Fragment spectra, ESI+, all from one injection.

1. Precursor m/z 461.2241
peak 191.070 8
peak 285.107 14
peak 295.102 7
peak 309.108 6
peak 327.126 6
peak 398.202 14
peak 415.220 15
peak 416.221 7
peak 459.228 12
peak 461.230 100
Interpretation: Neutral losses: CH2O2 to 415.220. Formula candidates: C24H33N2O7+ 0.37. Retention 2.6 min.

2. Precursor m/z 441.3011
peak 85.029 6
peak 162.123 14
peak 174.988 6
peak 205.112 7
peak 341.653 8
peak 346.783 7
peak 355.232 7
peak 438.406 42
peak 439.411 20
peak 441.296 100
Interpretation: Small ions: 85.029 C4H5O2+. Retention 8.5 min.

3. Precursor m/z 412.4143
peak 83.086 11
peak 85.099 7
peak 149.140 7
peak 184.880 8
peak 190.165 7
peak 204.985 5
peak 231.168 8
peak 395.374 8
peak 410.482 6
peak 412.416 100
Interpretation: Best ion formula, uncertain: C26H54NO2+. This scan alone may not settle the call. Retention 9.1 min.

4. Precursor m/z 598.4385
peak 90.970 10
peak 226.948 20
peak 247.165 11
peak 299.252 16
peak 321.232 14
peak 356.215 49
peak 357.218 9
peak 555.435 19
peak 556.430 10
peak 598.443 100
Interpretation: Neutral losses: C2H2O to 556.430, HNCO to 555.435. Retention 9.4 min.

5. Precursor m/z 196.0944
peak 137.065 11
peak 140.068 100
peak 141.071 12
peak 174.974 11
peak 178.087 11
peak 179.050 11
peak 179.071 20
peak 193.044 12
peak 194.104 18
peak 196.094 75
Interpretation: Ion formula C10H14NO3+; adduct and structure open. This scan alone may not settle the call. Some main peaks are unassigned, so the spectrum may be mixed. Retention 2.6 min.

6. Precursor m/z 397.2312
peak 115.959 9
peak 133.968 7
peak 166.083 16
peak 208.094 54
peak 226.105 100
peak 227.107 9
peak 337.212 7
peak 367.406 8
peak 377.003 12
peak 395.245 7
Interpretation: Formula candidates: C20H33N2O6+ 0.36. Retention 3.9 min.

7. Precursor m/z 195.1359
peak 93.072 13
peak 125.043 7
peak 126.093 11
peak 132.982 9
peak 133.100 13 (C10H13+ loss of C2H6O2)
peak 135.043 26
peak 135.116 100 (C10H15+ loss of C2H4O2)
peak 136.118 7
peak 177.124 28
peak 195.135 70
Interpretation: Best ion formula, uncertain: C12H19O2+. (p = 0.84). Retention 2.5 min.
Candidates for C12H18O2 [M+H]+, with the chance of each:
C=C(C)C1CC=C(C)C(OC(C)=O)C1 0.08
Pinocarvyl acetate, trans-, C=C1C(OC(C)=O)CC2CC1C2(C)C 0.05
p-Mentha-1(7),5-dien-2-ol acetate, C=C1C=CC(C(C)C)CC1OC(C)=O 0.03
other 0.84

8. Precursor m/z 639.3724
peak 287.947 12
peak 344.170 28 (C16H26NO7+)
peak 468.255 82
peak 469.246 15 (C25H33N4O5+)
peak 593.206 14
peak 593.335 100 (C33H45N4O6+ loss of C2H6O)
peak 594.339 28
peak 602.024 28
peak 622.031 16
peak 639.377 41 (C35H51N4O7+ (precursor))
Interpretation: C35H51N4O7+; most likely C35H50N4O7 as [M+H]+. No structure assigned. Class: Tetrapyrroles and derivatives. This scan alone may not settle the call. (p = 0.86). Retention 3.7 min.

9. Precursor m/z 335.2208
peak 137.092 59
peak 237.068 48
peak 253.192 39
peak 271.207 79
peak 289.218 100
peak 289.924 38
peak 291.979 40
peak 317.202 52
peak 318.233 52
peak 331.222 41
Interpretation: Best ion formula, uncertain: C20H31O4+. Some main peaks are unassigned, so the spectrum may be mixed. Retention 3.4 min.

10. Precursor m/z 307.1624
peak 97.066 11
peak 122.059 27 (C7H8NO+)
peak 138.090 21 (C8H12NO+)
peak 150.056 21
peak 164.070 13 (C9H10NO2+)
peak 230.107 16
peak 246.066 10
peak 289.153 100 (C16H21N2O3+ loss of H2O)
peak 290.143 18
peak 307.165 35 (C16H23N2O4+ (precursor))
Interpretation: Best ion formula, uncertain: C16H23N2O4+. (p = 0.52). Retention 3.2 min.

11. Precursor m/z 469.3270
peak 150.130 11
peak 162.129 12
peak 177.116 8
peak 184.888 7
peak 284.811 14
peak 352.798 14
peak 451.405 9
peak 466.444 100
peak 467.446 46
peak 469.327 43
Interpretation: Best ion formula, uncertain: C28H46NaO4+. This ion alone may not settle the call. Some main peaks are unassigned, so the spectrum may be mixed. Retention 8.9 min.

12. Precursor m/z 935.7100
peak 239.006 10
peak 311.160 10
peak 354.260 10
peak 479.351 100
peak 480.349 49
peak 483.248 13
peak 497.353 17 (C30H50NaO4+)
peak 501.008 14
peak 695.366 12
peak 935.718 24
Interpretation: Best ion formula, uncertain: C60H96NaO6+. This scan alone may not settle the call. (p = 0.70). Retention 7.0 min.

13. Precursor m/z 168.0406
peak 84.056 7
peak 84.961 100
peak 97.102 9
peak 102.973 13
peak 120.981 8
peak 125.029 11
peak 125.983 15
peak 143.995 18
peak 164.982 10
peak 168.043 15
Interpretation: Ion formula C9H7NNaO+; adduct and structure open. This ion alone may not settle the call. Some main peaks are unassigned, so the spectrum may be mixed. Retention 2.4 min.

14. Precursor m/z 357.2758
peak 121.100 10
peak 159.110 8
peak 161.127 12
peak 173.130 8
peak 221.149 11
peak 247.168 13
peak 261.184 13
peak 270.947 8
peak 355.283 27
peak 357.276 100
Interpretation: Best ion formula, uncertain: C24H37O2+. Retention 10.0 min.

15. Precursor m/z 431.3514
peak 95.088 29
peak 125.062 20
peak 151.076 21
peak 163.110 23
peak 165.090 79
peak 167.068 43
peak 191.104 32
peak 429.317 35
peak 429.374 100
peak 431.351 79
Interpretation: Best ion formula, uncertain: C28H47O3+. This scan alone may not settle the call. Retention 9.1 min.

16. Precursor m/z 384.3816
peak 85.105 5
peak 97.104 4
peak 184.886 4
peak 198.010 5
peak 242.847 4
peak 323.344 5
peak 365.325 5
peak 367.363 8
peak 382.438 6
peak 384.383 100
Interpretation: Ion formula C24H50NO2+; adduct and structure open. This scan alone may not settle the call. Retention 8.5 min.

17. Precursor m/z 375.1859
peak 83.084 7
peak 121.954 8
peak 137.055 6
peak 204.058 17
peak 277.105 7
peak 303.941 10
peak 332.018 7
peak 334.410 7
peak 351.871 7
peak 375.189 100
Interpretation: Best ion formula, uncertain: C18H28N2NaO5+. This ion alone may not settle the call. Retention 3.4 min.

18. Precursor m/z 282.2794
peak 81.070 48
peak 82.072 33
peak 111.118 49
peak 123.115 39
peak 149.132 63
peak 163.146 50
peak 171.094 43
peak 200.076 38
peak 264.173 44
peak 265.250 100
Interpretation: Formula candidates: C18H36NO+ 0.54. If right, neutral C18H35NO, [M+H]+. Under C18H36NO+: main product ions: 265.250 C18H33O+, 149.132 C11H17+, 123.115 C9H15+, 81.070 C6H9+. Retention 7.9 min.

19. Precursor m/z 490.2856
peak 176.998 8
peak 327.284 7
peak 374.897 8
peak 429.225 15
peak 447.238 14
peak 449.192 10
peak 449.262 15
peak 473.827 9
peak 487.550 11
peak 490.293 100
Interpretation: Ion formula C22H46NNaO7P+; adduct and structure open. This ion alone may not settle the call. Retention 6.2 min.

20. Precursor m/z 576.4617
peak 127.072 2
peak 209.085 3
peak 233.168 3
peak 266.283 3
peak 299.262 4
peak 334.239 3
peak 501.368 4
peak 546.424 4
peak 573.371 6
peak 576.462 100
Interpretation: Best ion formula, uncertain: C33H63NNaO5+. This ion alone may not settle the call. Retention 9.4 min.

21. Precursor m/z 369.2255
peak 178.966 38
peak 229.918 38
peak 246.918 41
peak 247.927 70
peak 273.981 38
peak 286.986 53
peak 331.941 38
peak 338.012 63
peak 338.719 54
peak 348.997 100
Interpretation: Best ion formula, uncertain: C18H34NaO6+. This ion alone may not settle the call. Some main peaks are unassigned, so the spectrum may be mixed. Retention 3.9 min.

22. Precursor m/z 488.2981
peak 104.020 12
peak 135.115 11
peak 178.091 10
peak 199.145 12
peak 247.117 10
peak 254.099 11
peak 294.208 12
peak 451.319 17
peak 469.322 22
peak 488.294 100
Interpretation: Best ion formula, uncertain: C26H43NNaO6+. This scan alone may not settle the call. Retention 4.2 min.

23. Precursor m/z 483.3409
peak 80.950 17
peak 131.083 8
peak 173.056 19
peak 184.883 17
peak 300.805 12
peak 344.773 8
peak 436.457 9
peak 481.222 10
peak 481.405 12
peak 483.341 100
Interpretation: Best ion formula, uncertain: C29H48NaO4+. This ion alone may not settle the call. Retention 8.7 min.

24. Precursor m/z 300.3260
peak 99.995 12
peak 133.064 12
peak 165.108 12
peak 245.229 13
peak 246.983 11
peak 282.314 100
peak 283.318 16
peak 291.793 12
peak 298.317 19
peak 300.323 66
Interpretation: Ion formula C19H42NO+; adduct and structure open. This scan alone may not settle the call. Retention 6.1 min.

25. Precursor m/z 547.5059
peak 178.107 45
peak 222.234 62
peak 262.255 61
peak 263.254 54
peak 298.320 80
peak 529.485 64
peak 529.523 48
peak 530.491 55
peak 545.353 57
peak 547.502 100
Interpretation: Best ion formula, uncertain: C36H67O3+. This ion alone may not settle the call. Some main peaks are unassigned, so the spectrum may be mixed. Retention 9.4 min.

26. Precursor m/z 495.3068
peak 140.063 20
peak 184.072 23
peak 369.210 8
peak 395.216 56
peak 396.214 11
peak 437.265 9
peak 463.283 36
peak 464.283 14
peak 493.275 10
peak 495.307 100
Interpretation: Neutral losses: CH4O to 463.283. Formula candidates: C26H43N2O7+ 0.11. Retention 6.8 min.

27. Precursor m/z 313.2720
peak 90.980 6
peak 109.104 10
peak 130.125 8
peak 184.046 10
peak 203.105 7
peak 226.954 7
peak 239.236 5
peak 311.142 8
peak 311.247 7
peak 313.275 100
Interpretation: Ion formula C19H37O3+; adduct and structure open. This scan alone may not settle the call. Retention 9.0 min.

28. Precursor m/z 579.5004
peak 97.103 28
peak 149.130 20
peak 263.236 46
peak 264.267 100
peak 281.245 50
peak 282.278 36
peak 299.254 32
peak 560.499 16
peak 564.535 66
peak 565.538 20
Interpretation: Ion formula C36H67O5+; adduct and structure open. This scan alone may not settle the call. Some main peaks are unassigned, so the spectrum may be mixed. Retention 8.7 min.

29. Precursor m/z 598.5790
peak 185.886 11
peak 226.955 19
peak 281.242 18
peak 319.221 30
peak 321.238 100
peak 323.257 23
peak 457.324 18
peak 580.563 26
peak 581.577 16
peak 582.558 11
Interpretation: Formula candidates: C37H76NO4+ 0.36. Retention 9.1 min.

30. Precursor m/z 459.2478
peak 120.966 11 (C2H2O4P+)
peak 136.927 11
peak 149.097 16
peak 154.947 13
peak 176.996 14
peak 299.258 35 (C18H35O3+)
peak 401.203 22
peak 418.698 11
peak 419.215 100
peak 420.221 16
Interpretation: Best ion formula, uncertain: C21H41NaO7P+. This ion alone may not settle the call. (p = 0.76). Retention 5.6 min.

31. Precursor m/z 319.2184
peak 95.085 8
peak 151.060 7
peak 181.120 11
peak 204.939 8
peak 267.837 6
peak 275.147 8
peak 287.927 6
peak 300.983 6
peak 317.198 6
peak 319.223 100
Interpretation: Best ion formula, uncertain: C18H32NaO3+. This ion alone may not settle the call. Retention 6.2 min.

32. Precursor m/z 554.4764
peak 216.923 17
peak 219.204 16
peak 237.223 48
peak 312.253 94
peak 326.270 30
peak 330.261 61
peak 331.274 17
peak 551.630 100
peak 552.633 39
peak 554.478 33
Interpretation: Ion formula C33H64NO5+; adduct and structure open. This scan alone may not settle the call. Retention 9.4 min.

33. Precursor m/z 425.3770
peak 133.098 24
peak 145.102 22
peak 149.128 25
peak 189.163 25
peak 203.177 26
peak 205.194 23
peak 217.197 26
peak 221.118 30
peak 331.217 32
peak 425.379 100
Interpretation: Best ion formula, uncertain: C30H49O+. Retention 7.5 min.

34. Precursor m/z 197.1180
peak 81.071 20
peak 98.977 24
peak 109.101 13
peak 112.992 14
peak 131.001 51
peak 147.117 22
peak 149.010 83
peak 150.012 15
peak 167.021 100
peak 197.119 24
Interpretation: Small ions: 109.101 C8H13+, 81.071 C6H9+. Retention 6.7 min.

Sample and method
Source: Homo sapiens
MS platform: impact
Clinical group: healthy
Method: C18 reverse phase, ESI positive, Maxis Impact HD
Extract: ethanol-water (9:1)
Time: day 24
Material: feces
Title: Malawi Legume Study
Accession: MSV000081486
